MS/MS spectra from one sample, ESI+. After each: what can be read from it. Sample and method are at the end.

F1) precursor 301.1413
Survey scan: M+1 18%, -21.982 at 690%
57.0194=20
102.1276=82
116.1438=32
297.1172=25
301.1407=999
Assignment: Composition C16H22NaO4+; not identified further. Another ion of the same compound would help confirm this. It comes off at 372 s. Energy setting: 22.5.

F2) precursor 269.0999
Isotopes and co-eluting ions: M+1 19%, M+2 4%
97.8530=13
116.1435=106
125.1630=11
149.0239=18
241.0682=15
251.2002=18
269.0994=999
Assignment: Losses from the precursor: C2H4 to 241.0682. It comes off at 373 s. Energy setting: 22.5.

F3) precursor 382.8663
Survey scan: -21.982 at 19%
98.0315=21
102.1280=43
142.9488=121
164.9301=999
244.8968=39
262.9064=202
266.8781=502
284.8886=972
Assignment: Reads as inorganic or metal-containing ion. Estimated probability 0.80. It comes off at 373 s. Energy setting: 22.5.

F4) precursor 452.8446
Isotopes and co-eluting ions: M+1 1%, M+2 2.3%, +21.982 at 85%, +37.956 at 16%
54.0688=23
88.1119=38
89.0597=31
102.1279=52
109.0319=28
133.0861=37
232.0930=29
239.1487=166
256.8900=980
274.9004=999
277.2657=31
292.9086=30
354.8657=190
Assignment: Reads as inorganic or metal-containing ion. Estimated probability 0.80. It comes off at 374 s. Energy setting: 22.5.

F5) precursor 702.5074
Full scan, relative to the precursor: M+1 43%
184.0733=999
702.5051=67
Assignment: C38H73NO8P+; most likely C38H72NO8P as [M+H]+. No structure assigned. Likely class: Glycerophospholipids. Estimated probability 0.87. It comes off at 380 s. Energy setting: 22.5.
Annotated peaks: 184.0733 = C5H15NO4P+; 702.5051 = C38H73NO8P+ (precursor)

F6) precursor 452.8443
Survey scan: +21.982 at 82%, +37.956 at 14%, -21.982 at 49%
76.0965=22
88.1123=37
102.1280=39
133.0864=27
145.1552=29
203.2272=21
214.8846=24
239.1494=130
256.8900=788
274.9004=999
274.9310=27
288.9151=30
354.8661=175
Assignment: Reads as inorganic or metal-containing ion. Estimated probability 0.80. It comes off at 382 s. Energy setting: 22.5.

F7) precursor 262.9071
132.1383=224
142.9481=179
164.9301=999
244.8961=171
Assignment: Reads as inorganic or metal-containing ion. Estimated probability 0.80. It comes off at 382 s. Energy setting: 22.5.

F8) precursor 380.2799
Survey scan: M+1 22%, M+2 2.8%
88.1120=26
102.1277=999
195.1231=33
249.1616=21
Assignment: Best ion formula, uncertain: C22H38NO4+. Estimated probability 0.53. It comes off at 382 s. Energy setting: 22.5.
Annotated peaks: 102.1277 = C6H16N+

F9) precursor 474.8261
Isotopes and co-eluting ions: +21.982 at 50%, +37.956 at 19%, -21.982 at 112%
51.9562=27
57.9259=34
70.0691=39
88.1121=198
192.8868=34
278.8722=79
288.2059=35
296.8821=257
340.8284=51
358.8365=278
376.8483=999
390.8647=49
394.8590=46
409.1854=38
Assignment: Reads as inorganic or metal-containing ion. Estimated probability 0.80. It comes off at 386 s. Energy setting: 22.5.

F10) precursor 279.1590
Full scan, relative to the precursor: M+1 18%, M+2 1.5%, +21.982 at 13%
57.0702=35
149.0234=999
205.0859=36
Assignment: C16H23O4+; most likely C16H22O4 as [M+H]+. No structure assigned. Estimated probability 0.73. It comes off at 387 s. Energy setting: 22.5.
Possible structures for C16H22O4 [M+H]+ (probability): Dibutyl phthalate, CCCCOC(=O)c1ccccc1C(=O)OCCCC, p=0.44; Diisobutyl phthalate, CC(C)COC(=O)c1ccccc1C(=O)OCC(C)C, p=0.07; Butyl isobutyl phthalate, CCCCOC(=O)c1ccccc1C(=O)OCC(C)C, p=0.06; Octyl hydrogen phthalate, CCCCCCCCOC(=O)c1ccccc1C(=O)O, p=0.05; something else, p=0.38
Annotated peaks: 149.0234 = C8H5O3+

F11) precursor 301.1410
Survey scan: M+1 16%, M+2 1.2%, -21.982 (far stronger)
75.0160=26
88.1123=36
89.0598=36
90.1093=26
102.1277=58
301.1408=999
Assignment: Composition C16H22NaO4+; not identified further. Another ion of the same compound would help confirm this. It comes off at 388 s. Energy setting: 22.5.

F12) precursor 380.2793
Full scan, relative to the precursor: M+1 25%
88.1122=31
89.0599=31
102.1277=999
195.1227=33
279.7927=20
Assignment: Best ion formula, uncertain: C22H38NO4+. This scan alone may not settle the call. Estimated probability 0.80. It comes off at 392 s. Energy setting: 22.5.
Annotated peaks: 102.1277 = C6H16N+

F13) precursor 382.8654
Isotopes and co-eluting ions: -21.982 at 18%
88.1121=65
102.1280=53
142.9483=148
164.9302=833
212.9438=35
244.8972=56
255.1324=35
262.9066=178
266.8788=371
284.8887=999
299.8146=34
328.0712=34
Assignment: Reads as inorganic or metal-containing ion. Estimated probability 0.80. It comes off at 394 s. Energy setting: 22.5.

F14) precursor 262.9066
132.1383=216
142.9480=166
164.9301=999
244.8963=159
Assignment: Reads as inorganic or metal-containing ion. Estimated probability 0.80. It comes off at 394 s. Energy setting: 22.5.

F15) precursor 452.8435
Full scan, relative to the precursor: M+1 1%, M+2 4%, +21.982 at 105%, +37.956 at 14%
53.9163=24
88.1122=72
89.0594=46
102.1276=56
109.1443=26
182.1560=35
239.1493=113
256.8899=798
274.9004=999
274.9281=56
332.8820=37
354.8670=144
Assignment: Reads as inorganic or metal-containing ion. Estimated probability 0.80. It comes off at 395 s. Energy setting: 22.5.

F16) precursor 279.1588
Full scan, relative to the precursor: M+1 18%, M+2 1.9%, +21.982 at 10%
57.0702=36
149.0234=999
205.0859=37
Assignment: C16H23O4+; most likely C16H22O4 as [M+H]+. No structure assigned. Estimated probability 0.72. It comes off at 395 s. Energy setting: 22.5.
Possible structures for C16H22O4 [M+H]+ (probability): Dibutyl phthalate, CCCCOC(=O)c1ccccc1C(=O)OCCCC, p=0.44; Diisobutyl phthalate, CC(C)COC(=O)c1ccccc1C(=O)OCC(C)C, p=0.07; Butyl isobutyl phthalate, CCCCOC(=O)c1ccccc1C(=O)OCC(C)C, p=0.05; Octyl hydrogen phthalate, CCCCCCCCOC(=O)c1ccccc1C(=O)O, p=0.04; something else, p=0.40
Annotated peaks: 149.0234 = C8H5O3+

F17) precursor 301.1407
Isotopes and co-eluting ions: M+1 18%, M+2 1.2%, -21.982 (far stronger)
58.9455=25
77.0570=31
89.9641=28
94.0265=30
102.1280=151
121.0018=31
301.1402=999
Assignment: Composition C16H22NaO4+; not identified further. Another ion of the same compound would help confirm this. It comes off at 397 s. Energy setting: 22.5.

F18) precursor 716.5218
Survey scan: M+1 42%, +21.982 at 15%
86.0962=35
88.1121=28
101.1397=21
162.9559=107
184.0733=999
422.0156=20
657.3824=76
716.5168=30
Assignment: Best ion formula, uncertain: C39H75NO8P+. Estimated probability 0.67. It comes off at 397 s. Energy setting: 22.5.
Annotated peaks: 184.0733 = C5H15NO4P+; 716.5168 = C39H75NO8P+ (precursor)

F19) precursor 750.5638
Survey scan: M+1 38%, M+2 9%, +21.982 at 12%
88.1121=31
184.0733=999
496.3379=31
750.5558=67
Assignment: C40H81NO9P+; most likely C40H80NO9P as [M+H]+. No structure assigned. This scan alone may not settle the call. Estimated probability 0.74. It comes off at 397 s. Energy setting: 22.5.
Annotated peaks: 184.0733 = C5H15NO4P+; 750.5558 = C40H81NO9P+ (precursor)

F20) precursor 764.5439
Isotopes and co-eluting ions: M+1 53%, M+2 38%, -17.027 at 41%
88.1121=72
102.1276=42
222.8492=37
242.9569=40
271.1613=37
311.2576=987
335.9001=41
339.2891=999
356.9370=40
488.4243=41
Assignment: Best ion formula, uncertain: C40H79NO10P+. It comes off at 399 s. Energy setting: 22.5.
Annotated peaks: 311.2576 = C19H35O3+; 339.2891 = C21H39O3+; 488.4243 = C28H59NO3P+

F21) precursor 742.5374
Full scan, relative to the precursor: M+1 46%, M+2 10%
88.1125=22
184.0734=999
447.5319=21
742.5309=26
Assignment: Best ion formula, uncertain: C41H77NO8P+. Estimated probability 0.81. It comes off at 401 s. Energy setting: 22.5.
Annotated peaks: 184.0734 = C5H15NO4P+; 742.5309 = C41H77NO8P+ (precursor)

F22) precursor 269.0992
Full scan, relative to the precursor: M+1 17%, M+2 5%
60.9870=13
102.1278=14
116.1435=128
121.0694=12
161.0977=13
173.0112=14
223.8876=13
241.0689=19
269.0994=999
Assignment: Losses from the precursor: C2H4 to 241.0689. It comes off at 402 s. Energy setting: 22.5.

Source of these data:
Species: Homo sapiens
Mass spectrometer: Thermo Q Exactive Orbitrap
Study design: Monophasic lipid extraction was characterised in HepG2 cancer cells. Cells were treated with a desaturase inhibitor for 24 h and compared with untreated controls to see changes in lipid families.
Material: HepG2 cells
Method: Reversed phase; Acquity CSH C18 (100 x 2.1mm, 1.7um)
Treatment: untreated control
Strain: HepG2
Time: 24 h
Title: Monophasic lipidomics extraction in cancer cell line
